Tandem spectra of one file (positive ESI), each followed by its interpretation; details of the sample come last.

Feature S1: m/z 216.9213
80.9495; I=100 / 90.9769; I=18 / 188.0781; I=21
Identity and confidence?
Reads as salt cluster ion (C2H2O4ClNa4+). A better scan would help confirm this. It comes off at 590 s.

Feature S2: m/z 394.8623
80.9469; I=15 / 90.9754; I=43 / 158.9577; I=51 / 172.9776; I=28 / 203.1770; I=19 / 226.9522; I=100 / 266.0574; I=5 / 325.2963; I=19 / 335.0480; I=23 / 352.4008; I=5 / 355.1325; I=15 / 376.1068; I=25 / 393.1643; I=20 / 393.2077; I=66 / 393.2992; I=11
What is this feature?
Likely inorganic or metal-containing ion. A better scan would help confirm this. It comes off at 590 s.

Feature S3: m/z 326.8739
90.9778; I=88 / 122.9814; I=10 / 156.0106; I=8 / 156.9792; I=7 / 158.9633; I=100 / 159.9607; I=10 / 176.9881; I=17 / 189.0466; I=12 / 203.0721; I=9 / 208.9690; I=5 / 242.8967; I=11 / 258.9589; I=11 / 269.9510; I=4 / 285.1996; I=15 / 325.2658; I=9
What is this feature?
Likely inorganic or metal-containing ion. It comes off at 591 s.

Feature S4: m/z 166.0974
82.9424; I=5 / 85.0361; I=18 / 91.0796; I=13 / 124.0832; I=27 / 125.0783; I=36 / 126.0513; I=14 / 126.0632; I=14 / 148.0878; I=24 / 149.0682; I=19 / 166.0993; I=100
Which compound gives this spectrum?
Tentative composition C8H12N3O+. A better scan would help confirm this. It comes off at 592 s.

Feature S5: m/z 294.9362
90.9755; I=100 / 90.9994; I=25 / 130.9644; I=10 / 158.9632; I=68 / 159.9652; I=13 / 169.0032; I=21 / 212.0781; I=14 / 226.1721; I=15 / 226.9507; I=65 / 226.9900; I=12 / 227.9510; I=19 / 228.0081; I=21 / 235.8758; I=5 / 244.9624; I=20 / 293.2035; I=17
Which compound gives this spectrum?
Likely inorganic or metal-containing ion. It comes off at 593 s.

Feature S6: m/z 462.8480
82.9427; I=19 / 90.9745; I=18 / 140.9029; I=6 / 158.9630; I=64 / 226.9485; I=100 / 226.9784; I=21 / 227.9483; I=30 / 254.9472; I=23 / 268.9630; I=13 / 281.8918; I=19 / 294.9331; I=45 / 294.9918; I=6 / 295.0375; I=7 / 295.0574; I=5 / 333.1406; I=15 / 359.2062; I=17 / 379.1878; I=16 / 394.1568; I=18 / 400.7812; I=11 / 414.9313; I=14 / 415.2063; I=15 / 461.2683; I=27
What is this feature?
Likely inorganic or metal-containing ion. A better scan would help confirm this. It comes off at 594 s.

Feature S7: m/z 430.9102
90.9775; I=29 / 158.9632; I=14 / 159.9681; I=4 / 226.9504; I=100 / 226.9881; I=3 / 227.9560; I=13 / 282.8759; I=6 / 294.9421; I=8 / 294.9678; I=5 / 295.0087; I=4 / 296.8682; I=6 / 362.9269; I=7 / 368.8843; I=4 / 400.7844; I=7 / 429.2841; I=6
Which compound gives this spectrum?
Likely inorganic or metal-containing ion. It comes off at 596 s.

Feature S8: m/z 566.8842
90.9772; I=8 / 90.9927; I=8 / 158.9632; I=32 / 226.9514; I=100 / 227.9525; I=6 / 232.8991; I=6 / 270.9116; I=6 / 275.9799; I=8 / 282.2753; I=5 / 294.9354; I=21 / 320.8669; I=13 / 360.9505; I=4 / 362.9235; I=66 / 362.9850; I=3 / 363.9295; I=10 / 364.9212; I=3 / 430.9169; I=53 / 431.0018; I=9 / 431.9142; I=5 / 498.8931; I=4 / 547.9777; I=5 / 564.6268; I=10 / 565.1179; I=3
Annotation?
Likely inorganic or metal-containing ion. It comes off at 596 s.

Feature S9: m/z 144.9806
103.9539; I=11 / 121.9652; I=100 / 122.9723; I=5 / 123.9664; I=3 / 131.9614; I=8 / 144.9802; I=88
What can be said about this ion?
Reads as iron adduct ion (FeC3H7NO2+). A better scan would help confirm this. It comes off at 597 s.

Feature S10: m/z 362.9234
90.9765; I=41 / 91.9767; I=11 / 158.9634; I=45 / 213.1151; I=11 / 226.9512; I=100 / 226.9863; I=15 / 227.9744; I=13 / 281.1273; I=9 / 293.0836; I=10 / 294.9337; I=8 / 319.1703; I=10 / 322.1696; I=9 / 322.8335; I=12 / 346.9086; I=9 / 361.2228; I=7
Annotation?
Likely inorganic or metal-containing ion. It comes off at 597 s.

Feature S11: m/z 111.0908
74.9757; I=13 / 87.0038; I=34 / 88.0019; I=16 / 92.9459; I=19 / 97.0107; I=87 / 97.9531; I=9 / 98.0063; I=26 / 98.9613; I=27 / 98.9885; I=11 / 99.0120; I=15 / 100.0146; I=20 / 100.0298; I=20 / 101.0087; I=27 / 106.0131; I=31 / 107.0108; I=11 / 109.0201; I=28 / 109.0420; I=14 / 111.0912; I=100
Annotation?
Tentative composition C6H11N2+. A better scan would help confirm this. Much of the strong signal is not assigned to this ion. It comes off at 597 s.

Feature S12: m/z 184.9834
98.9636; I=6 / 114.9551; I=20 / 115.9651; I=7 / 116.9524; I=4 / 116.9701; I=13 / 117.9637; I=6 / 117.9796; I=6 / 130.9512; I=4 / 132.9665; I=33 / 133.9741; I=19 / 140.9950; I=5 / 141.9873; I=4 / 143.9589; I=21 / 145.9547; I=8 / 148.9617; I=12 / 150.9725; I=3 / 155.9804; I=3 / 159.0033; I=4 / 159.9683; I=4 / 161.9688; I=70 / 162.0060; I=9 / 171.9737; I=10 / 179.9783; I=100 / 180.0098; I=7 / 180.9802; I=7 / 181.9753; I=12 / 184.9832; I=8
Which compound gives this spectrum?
Likely inorganic or metal-containing ion. It comes off at 598 s.

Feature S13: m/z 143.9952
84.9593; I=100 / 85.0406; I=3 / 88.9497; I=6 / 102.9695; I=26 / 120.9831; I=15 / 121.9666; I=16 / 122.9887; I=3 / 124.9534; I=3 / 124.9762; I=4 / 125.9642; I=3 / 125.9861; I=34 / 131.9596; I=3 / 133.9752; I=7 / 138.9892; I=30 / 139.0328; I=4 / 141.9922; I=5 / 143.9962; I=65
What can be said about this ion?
Likely inorganic or metal-containing ion. It comes off at 598 s.

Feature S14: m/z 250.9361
151.9236; I=2 / 156.8923; I=2 / 158.9268; I=4 C2HNaO3PS+ (C2H4O4 lost) / 176.9362; I=3 / 183.9056; I=1 / 186.9215; I=6 C3HNaO4PS+ (CH2O2 + H2O lost) / 191.9392; I=2 / 192.8969; I=1 / 192.9176; I=2 / 194.9494; I=4 / 195.9480; I=1 / 198.8856; I=1 / 200.9135; I=1 / 204.9326; I=3 C3H3NaO5PS+ (CH2O2 lost) / 210.9243; I=1 / 214.9165; I=15 / 216.9508; I=1 C4H3NaO7P+ (H2S lost) / 222.9435; I=10 C3H5NaO6PS+ (CO lost) / 226.1483; I=1 / 226.9713; I=1 / 227.9585; I=3 / 232.9228; I=9 / 234.9285; I=1 / 234.9419; I=1 / 246.9705; I=1 / 247.9498; I=1 / 248.9963; I=1 / 250.9373; I=100 precursor
Which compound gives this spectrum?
Tentative composition C4H5NaO7PS+. A better scan would help confirm this. It comes off at 599 s.

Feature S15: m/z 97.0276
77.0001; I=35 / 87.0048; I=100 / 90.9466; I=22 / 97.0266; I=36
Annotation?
Tentative composition C5H5O2+. A better scan would help confirm this. Much of the strong signal is not assigned to this ion. It comes off at 600 s.

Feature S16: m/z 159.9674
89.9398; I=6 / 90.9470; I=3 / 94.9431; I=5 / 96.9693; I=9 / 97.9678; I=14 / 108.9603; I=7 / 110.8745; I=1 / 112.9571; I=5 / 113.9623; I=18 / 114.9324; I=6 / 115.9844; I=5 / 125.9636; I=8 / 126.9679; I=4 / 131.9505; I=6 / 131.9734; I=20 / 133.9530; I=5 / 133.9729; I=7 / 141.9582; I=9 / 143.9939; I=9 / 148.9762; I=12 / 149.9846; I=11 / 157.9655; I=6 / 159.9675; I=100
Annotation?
Likely inorganic or metal-containing ion. A better scan would help confirm this. It comes off at 600 s.

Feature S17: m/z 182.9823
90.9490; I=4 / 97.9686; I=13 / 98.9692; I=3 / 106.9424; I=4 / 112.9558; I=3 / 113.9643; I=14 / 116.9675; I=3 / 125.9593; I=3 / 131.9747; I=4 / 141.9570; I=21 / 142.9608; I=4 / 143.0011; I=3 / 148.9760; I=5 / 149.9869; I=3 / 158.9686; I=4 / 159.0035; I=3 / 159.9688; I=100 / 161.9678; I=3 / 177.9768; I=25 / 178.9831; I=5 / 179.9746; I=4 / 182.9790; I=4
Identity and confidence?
Likely inorganic or metal-containing ion. It comes off at 600 s.

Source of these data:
Species: Homo sapiens
Acquired on: maXis
Preparation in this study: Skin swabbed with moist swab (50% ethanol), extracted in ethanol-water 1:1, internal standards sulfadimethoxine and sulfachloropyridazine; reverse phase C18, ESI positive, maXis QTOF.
Method: C18 reverse phase, ESI positive, maXis
Extract: ethanol-water 1:1
Material: facial skin swab
Clinical group: healthy
Data set: Shiseido skin samples
